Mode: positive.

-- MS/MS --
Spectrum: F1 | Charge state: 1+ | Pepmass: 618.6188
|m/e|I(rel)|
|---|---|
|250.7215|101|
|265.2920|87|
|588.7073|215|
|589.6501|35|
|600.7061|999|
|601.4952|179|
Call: Likely inorganic or metal-containing ion. (p = 0.80). Retention 24.9 min.

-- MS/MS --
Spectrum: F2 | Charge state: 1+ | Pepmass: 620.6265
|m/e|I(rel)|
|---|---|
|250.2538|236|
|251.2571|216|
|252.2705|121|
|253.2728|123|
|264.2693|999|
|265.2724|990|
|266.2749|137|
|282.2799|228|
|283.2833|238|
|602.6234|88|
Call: Best ion formula, uncertain: C41H80NO2+. The selected precursor is its M+2 isotope peak. Retention 25.0 min.

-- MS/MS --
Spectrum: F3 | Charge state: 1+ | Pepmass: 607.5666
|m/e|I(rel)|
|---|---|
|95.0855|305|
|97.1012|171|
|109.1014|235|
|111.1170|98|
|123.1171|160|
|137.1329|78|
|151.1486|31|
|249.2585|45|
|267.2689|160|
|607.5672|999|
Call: The ion is C39H75O4+. Likely class: Glycerolipids. (p = 1.00). Retention 25.0 min.
Assigned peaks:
  607.5672 = precursor
  267.2689 = C18H35O+
  249.2585 = C18H33+
  151.1486 = C11H19+
  137.1329 = C10H17+
  123.1171 = C9H15+
  111.1170 = C8H15+
  109.1014 = C8H13+
  97.1012 = C7H13+
  95.0855 = C7H11+

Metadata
Mass spectrometer: LTQ Velos ETD
Run type: pooled QC
Method: LC-MS/MS lipidomics positive mode
Data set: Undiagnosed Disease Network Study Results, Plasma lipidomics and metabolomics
